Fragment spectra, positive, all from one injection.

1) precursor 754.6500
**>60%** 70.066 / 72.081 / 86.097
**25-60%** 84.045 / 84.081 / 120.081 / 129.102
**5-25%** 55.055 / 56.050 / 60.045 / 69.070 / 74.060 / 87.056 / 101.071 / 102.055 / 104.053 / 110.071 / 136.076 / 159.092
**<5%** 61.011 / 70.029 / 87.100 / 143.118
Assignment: By mass alone: 159.092 C10H11N2+, 136.076 C8H10NO+, 129.102 C6H13N2O+, 120.081 C8H10N+, 110.071 C5H8N3+, 102.055 C4H8NO2+, 101.071 C4H9N2O+, 87.056 C3H7N2O+, 86.097 C5H12N+, 84.081 C5H10N+, 84.045 C4H6NO+, 74.060 C3H8NO+, 72.081 C4H10N+, 70.066 C4H8N+, 69.070 C5H9+, 60.045 C2H6NO+, 56.050 C3H6N+, 55.055 C4H7+. Often a marker: 136.076 (tyrosine immonium), 120.081 (phenylalanine immonium), 110.071 (histidine immonium); isomers are possible. It comes off at 5.3 min.

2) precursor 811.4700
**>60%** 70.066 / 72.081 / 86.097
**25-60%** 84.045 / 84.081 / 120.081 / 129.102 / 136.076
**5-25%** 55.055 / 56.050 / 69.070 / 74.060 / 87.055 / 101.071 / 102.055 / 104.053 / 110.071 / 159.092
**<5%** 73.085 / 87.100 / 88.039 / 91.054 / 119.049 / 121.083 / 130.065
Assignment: By mass alone: 159.092 C10H11N2+, 136.076 C8H10NO+, 129.102 C6H13N2O+, 120.081 C8H10N+, 110.071 C5H8N3+, 102.055 C4H8NO2+, 101.071 C4H9N2O+, 87.055 C3H7N2O+, 86.097 C5H12N+, 84.081 C5H10N+, 84.045 C4H6NO+, 74.060 C3H8NO+, 72.081 C4H10N+, 70.066 C4H8N+, 69.070 C5H9+, 56.050 C3H6N+, 55.055 C4H7+. Often a marker: 136.076 (tyrosine immonium), 120.081 (phenylalanine immonium), 110.071 (histidine immonium); isomers are possible. It comes off at 5.3 min.

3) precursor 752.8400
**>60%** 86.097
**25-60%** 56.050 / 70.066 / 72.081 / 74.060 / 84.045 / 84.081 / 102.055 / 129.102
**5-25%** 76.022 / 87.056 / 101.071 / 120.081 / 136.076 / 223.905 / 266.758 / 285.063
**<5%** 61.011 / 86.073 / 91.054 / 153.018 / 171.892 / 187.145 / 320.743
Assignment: By mass alone: 136.076 C8H10NO+, 129.102 C6H13N2O+, 120.081 C8H10N+, 102.055 C4H8NO2+, 101.071 C4H9N2O+, 87.056 C3H7N2O+, 86.097 C5H12N+, 84.081 C5H10N+, 84.045 C4H6NO+, 74.060 C3H8NO+, 72.081 C4H10N+, 70.066 C4H8N+, 56.050 C3H6N+. Often a marker: 120.081 (phenylalanine immonium), 86.097 (leucine or isoleucine immonium), 84.081 (lysine or pipecolate immonium); isomers are possible. It comes off at 6.5 min.

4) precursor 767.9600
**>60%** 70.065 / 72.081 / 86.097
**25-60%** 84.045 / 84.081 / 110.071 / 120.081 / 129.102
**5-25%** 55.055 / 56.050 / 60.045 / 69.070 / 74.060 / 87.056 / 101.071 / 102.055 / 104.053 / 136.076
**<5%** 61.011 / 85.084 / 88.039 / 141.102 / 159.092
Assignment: By mass alone: 136.076 C8H10NO+, 129.102 C6H13N2O+, 120.081 C8H10N+, 110.071 C5H8N3+, 102.055 C4H8NO2+, 101.071 C4H9N2O+, 87.056 C3H7N2O+, 86.097 C5H12N+, 84.081 C5H10N+, 84.045 C4H6NO+, 74.060 C3H8NO+, 72.081 C4H10N+, 70.065 C4H8N+, 69.070 C5H9+, 60.045 C2H6NO+, 56.050 C3H6N+, 55.055 C4H7+. Often a marker: 136.076 (tyrosine immonium), 120.081 (phenylalanine immonium), 110.071 (histidine immonium); isomers are possible. It comes off at 5.0 min.

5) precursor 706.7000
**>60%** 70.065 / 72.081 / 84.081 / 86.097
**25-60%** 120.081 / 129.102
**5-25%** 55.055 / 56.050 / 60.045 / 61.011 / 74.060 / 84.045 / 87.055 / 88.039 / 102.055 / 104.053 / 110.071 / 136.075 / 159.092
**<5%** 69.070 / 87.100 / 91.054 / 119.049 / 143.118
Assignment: By mass alone: 159.092 C10H11N2+, 129.102 C6H13N2O+, 120.081 C8H10N+, 110.071 C5H8N3+, 102.055 C4H8NO2+, 88.039 C3H6NO2+, 87.055 C3H7N2O+, 86.097 C5H12N+, 84.081 C5H10N+, 84.045 C4H6NO+, 74.060 C3H8NO+, 72.081 C4H10N+, 70.065 C4H8N+, 60.045 C2H6NO+, 56.050 C3H6N+, 55.055 C4H7+. Often a marker: 120.081 (phenylalanine immonium), 110.071 (histidine immonium), 86.097 (leucine or isoleucine immonium); isomers are possible. It comes off at 5.1 min.

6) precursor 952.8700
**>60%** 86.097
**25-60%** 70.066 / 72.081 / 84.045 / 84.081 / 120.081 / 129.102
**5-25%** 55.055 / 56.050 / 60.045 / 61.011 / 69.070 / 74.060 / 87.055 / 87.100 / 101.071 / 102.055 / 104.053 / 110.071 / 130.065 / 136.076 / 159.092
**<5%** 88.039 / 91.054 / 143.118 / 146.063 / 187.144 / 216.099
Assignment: By mass alone: 159.092 C10H11N2+, 136.076 C8H10NO+, 130.065 C9H8N+, 129.102 C6H13N2O+, 120.081 C8H10N+, 110.071 C5H8N3+, 102.055 C4H8NO2+, 101.071 C4H9N2O+, 87.055 C3H7N2O+, 86.097 C5H12N+, 84.081 C5H10N+, 84.045 C4H6NO+, 74.060 C3H8NO+, 72.081 C4H10N+, 70.066 C4H8N+, 69.070 C5H9+, 60.045 C2H6NO+, 56.050 C3H6N+, 55.055 C4H7+. Often a marker: 136.076 (tyrosine immonium), 120.081 (phenylalanine immonium), 110.071 (histidine immonium); isomers are possible. It comes off at 5.3 min.

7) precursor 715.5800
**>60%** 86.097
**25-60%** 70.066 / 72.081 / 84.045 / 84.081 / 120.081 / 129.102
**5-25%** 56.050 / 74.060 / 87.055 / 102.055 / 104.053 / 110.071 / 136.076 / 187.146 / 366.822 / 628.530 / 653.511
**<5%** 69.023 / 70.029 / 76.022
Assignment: By mass alone: 136.076 C8H10NO+, 129.102 C6H13N2O+, 120.081 C8H10N+, 110.071 C5H8N3+, 102.055 C4H8NO2+, 87.055 C3H7N2O+, 86.097 C5H12N+, 84.081 C5H10N+, 84.045 C4H6NO+, 74.060 C3H8NO+, 72.081 C4H10N+, 70.066 C4H8N+, 56.050 C3H6N+. Often a marker: 120.081 (phenylalanine immonium), 86.097 (leucine or isoleucine immonium), 84.081 (lysine or pipecolate immonium); isomers are possible. It comes off at 6.2 min.

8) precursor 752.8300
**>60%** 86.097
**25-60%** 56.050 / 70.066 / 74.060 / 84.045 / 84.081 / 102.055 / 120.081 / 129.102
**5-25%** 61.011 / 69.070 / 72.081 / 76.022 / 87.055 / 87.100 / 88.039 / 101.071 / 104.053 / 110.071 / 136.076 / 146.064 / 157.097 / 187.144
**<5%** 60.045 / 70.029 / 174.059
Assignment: By mass alone: 157.097 C7H13N2O2+, 136.076 C8H10NO+, 129.102 C6H13N2O+, 120.081 C8H10N+, 110.071 C5H8N3+, 102.055 C4H8NO2+, 101.071 C4H9N2O+, 88.039 C3H6NO2+, 87.055 C3H7N2O+, 86.097 C5H12N+, 84.081 C5H10N+, 84.045 C4H6NO+, 74.060 C3H8NO+, 72.081 C4H10N+, 70.066 C4H8N+, 69.070 C5H9+, 56.050 C3H6N+. Often a marker: 120.081 (phenylalanine immonium), 86.097 (leucine or isoleucine immonium), 84.081 (lysine or pipecolate immonium); isomers are possible. It comes off at 12.0 min.

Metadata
Organism or sample type: Mus musculus
MS platform: Q Exactive
This injection: method: reverse phase C18, positive ESI, Q Exactive; material: liver; extract: methanol-water (1:1)
Project: ABX 3D Mouse Plates 1-16
Keywords: 3DMouse
Accession: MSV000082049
